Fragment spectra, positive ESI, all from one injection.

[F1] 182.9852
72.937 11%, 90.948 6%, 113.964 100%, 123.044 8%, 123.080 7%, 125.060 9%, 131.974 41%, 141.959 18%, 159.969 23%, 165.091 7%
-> Probably not a sample metabolite as such: iron adduct ion, FeC5H7N2O2+. A better scan would help confirm this. Confidence 0.92. tR 0.1 min.

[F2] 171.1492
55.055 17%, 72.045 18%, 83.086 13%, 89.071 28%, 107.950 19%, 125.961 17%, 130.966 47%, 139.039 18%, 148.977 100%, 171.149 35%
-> Main product ions: 89.071 C3H9N2O+, 72.045 C3H6NO+, 55.055 C4H7+. Tentative composition C9H19N2O+. Much of the strong signal is not assigned to this ion. tR 0.1 min.

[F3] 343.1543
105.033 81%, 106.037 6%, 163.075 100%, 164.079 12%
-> [M+H]+ of C20H22O5; best candidate, uncertain: Di(propylene glycol) dibenzoate, CC(COCC(C)OC(=O)c1ccccc1)OC(=O)c1ccccc1. Likely class: Benzene and substituted derivatives. Confidence 0.61. tR 0.1 min.
Possible structures for C20H22O5 [M+H]+ (probability): Di(propylene glycol) dibenzoate, CC(COCC(C)OC(=O)c1ccccc1)OC(=O)c1ccccc1 0.61 | 2-(2-benzoyloxypropoxy)propyl benzoate, CC(COC(=O)c1ccccc1)OCC(C)OC(=O)c1ccccc1 0.11 | 3-(3-benzoyloxypropoxy)propyl benzoate, O=C(OCCCOCCCOC(=O)c1ccccc1)c1ccccc1 0.10 | 2-(1-benzoyloxypropan-2-yloxy)propyl benzoate, CC(COC(=O)c1ccccc1)OC(C)COC(=O)c1ccccc1 0.09 | none of these 0.09

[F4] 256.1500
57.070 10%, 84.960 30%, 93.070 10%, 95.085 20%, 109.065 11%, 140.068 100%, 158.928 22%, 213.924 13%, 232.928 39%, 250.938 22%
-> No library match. No formula scored well. Fragments with one fitting formula: 57.070 C4H9+. tR 0.1 min.

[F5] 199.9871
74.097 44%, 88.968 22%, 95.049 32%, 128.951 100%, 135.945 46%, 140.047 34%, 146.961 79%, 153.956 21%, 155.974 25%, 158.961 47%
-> Probably not a sample metabolite as such: iron adduct ion, FeC5H8N2O3+. A better scan would help confirm this. Confidence 0.94. tR 0.1 min.

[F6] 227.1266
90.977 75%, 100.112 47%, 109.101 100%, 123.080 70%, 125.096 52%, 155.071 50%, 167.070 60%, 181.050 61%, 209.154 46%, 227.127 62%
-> Composition C12H19O4+; not identified further. A better scan would help confirm this. Confidence 0.91. tR 0.1 min.

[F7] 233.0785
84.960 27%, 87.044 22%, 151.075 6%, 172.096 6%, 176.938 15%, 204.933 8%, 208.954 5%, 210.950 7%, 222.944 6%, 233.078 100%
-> Likely inorganic or metal-containing ion. A better scan would help confirm this. Confidence 0.78. tR 0.2 min.

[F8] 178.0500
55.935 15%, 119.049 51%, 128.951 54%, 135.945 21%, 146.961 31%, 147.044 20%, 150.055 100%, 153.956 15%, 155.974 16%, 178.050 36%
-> Tentative composition C9H8NO3+. tR 0.2 min.

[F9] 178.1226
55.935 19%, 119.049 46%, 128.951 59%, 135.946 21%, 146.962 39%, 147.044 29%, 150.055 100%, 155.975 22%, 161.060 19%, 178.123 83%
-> Ion C11H16NO+, likely [M+H]+ of C11H15NO; structure open. Much of the strong signal is not assigned to this ion. tR 0.2 min.

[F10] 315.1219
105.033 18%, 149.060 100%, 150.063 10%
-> [M+H]+ of C18H18O5, probably Diethylene glycol dibenzoate, O=C(OCCOCCOC(=O)c1ccccc1)c1ccccc1. Confidence 0.84. tR 0.2 min.
Possible structures for C18H18O5 [M+H]+ (probability): Diethylene glycol dibenzoate, O=C(OCCOCCOC(=O)c1ccccc1)c1ccccc1 0.84 | none of these 0.16

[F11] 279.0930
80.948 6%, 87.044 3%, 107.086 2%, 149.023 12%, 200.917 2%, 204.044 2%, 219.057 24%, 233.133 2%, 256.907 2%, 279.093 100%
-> Tentative composition C18H16OP+. tR 0.2 min.

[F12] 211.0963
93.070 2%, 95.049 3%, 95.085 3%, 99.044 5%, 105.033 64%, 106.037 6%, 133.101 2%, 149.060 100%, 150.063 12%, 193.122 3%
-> Fragments: 149.060 C9H9O2+, 105.033 C7H5O+. Tentatively 2-(2-Hydroxyethoxy)ethyl benzoate, O=C(OCCOCCO)c1ccccc1 or a related isomer (C11H14O4, [M+H]+). Likely class: Benzene and substituted derivatives. Confidence 0.52. tR 0.2 min.
Possible structures for C11H14O4 [M+H]+ (probability): 2-(2-Hydroxyethoxy)ethyl benzoate, O=C(OCCOCCO)c1ccccc1 0.44 | none of these 0.56

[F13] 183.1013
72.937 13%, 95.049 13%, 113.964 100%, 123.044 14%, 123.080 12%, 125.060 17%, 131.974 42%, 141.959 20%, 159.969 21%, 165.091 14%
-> Ion C10H15O3+, likely [M+H]+ of C10H14O3; structure open. Much of the strong signal is not assigned to this ion. tR 0.2 min.

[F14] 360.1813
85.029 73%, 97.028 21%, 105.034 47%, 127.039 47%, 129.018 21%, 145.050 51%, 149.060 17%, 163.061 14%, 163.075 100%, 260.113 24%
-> Tentatively Di(propylene glycol) dibenzoate, CC(COCC(C)OC(=O)c1ccccc1)OC(=O)c1ccccc1 or a related isomer (C20H22O5, [M+NH4]+). Likely class: Benzene and substituted derivatives. A better scan would help confirm this. Confidence 0.61. tR 0.2 min.
Possible structures for C20H22O5 [M+NH4]+ (probability): Di(propylene glycol) dibenzoate, CC(COCC(C)OC(=O)c1ccccc1)OC(=O)c1ccccc1 0.29 | 2-(2-benzoyloxypropoxy)propyl benzoate, CC(COC(=O)c1ccccc1)OCC(C)OC(=O)c1ccccc1 0.15 | 2-(1-benzoyloxypropan-2-yloxy)propyl benzoate, CC(COC(=O)c1ccccc1)OC(C)COC(=O)c1ccccc1 0.08 | 3-(3-benzoyloxypropoxy)propyl benzoate, O=C(OCCCOCCCOC(=O)c1ccccc1)c1ccccc1 0.04 | none of these 0.44

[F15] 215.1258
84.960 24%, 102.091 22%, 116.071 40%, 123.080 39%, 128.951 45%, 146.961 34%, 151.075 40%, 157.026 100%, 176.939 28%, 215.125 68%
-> Tentative composition C9H20NaO4+. This spectrum alone may not be enough to confirm it. Much of the strong signal is not assigned to this ion. tR 0.3 min.

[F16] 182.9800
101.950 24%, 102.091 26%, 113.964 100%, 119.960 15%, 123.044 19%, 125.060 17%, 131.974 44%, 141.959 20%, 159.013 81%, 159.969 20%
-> Probably not a sample metabolite as such: iron adduct ion, FeC6H9NS+. Confidence 0.71. tR 0.3 min.

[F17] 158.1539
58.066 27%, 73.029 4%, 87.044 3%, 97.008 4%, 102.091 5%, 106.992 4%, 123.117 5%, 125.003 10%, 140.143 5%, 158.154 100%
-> Fragment formulas: 140.143 C9H18N+, 123.117 C9H15+, 102.091 C5H12NO+, 58.066 C3H8N+. [M+H]+ of C9H19NO; best candidate, uncertain: 2,2,6,6-Tetramethyl-4-piperidinol, CC1(C)CC(O)CC(C)(C)N1. Confidence 0.55. tR 0.3 min.
Possible structures for C9H19NO [M+H]+ (probability): 2,2,6,6-Tetramethyl-4-piperidinol, CC1(C)CC(O)CC(C)(C)N1 0.55 | none of these 0.45

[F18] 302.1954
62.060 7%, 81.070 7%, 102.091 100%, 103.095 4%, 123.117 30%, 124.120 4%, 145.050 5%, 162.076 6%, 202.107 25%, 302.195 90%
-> Tentatively CC1(C)CC(OC(=O)CCC(=O)O)CC(C)(C)N1CCO or a related isomer (C15H27NO5, [M+H]+). Confidence 0.51. tR 0.3 min.
Possible structures for C15H27NO5 [M+H]+ (probability): CC1(C)CC(O)CC(C)(C)N1CCOC(=O)CCC(=O)O 0.30 | CC1(C)CC(OC(=O)CCC(=O)O)CC(C)(C)N1CCO 0.30 | none of these 0.40

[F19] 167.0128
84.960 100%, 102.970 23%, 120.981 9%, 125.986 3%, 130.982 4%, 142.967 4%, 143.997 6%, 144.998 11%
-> Likely inorganic or metal-containing ion. Confidence 0.80. tR 0.3 min.

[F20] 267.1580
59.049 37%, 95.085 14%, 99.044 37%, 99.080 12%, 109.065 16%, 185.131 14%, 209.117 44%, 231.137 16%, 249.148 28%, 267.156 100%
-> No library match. Tentative formulas, best first: C15H23O4+, score 0.90. Under C15H23O4+: peaks explained: 209.117 C12H17O3+, 99.044 C5H7O2+, 59.049 C3H7O+. Precursor loses H2O to 249.148, 2 H2O to 231.137. tR 0.3 min.

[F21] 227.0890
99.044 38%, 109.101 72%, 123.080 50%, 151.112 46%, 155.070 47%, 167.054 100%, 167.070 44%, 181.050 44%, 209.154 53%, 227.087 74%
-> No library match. No formula scored well. tR 0.3 min.

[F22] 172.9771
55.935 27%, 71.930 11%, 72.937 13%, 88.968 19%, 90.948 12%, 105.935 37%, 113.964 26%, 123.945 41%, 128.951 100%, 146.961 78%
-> Likely inorganic or metal-containing ion. Confidence 0.80. tR 0.3 min.

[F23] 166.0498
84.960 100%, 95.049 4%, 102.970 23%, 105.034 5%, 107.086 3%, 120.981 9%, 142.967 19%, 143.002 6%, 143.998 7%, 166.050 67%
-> Tentative composition C8H8NO3+. A better scan would help confirm this. Much of the strong signal is not assigned to this ion. tR 0.3 min.

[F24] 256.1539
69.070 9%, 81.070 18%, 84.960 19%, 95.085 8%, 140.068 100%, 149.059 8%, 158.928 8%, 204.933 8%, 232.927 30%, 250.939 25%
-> Tentative composition C13H22NO4+. This spectrum alone may not be enough to confirm it. Much of the strong signal is not assigned to this ion. tR 0.4 min.

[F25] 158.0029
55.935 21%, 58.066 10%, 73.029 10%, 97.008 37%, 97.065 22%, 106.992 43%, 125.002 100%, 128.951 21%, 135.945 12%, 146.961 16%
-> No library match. No formula scored well. tR 0.4 min.

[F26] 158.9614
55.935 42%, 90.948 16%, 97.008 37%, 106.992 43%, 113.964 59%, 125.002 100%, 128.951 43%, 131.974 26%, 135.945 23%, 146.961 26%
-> Likely inorganic or metal-containing ion. Confidence 0.80. tR 0.4 min.

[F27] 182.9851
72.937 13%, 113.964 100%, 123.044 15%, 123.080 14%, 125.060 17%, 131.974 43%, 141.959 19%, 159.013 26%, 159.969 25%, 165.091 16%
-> Probably not a sample metabolite as such: iron adduct ion, FeC5H7N2O2+. Confidence 0.93. tR 0.4 min.

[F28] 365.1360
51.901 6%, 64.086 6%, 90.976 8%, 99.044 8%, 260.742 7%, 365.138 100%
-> Tentative composition C20H22NaO5+. tR 0.5 min.

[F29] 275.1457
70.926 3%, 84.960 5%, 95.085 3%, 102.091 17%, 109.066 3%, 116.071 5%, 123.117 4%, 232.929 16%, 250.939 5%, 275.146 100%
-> Tentative composition C11H24NaO6+. Another ion of the same compound would help confirm this. tR 0.5 min.

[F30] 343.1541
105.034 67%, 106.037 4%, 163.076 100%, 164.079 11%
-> Assigned ions: 163.076 C10H11O2+, 105.034 C7H5O+. [M+H]+ of C20H22O5; best candidate, uncertain: Di(propylene glycol) dibenzoate, CC(COCC(C)OC(=O)c1ccccc1)OC(=O)c1ccccc1. Likely class: Benzene and substituted derivatives. Confidence 0.61. tR 0.5 min.
Possible structures for C20H22O5 [M+H]+ (probability): Di(propylene glycol) dibenzoate, CC(COCC(C)OC(=O)c1ccccc1)OC(=O)c1ccccc1 0.61 | 2-(2-benzoyloxypropoxy)propyl benzoate, CC(COC(=O)c1ccccc1)OCC(C)OC(=O)c1ccccc1 0.11 | 3-(3-benzoyloxypropoxy)propyl benzoate, O=C(OCCCOCCCOC(=O)c1ccccc1)c1ccccc1 0.10 | 2-(1-benzoyloxypropan-2-yloxy)propyl benzoate, CC(COC(=O)c1ccccc1)OC(C)COC(=O)c1ccccc1 0.09 | none of these 0.09

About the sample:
Acquired on: Q Exactive
Run type: blank
Method: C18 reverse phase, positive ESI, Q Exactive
Tags: SEED, untargeted metabolomics, fecal
Repository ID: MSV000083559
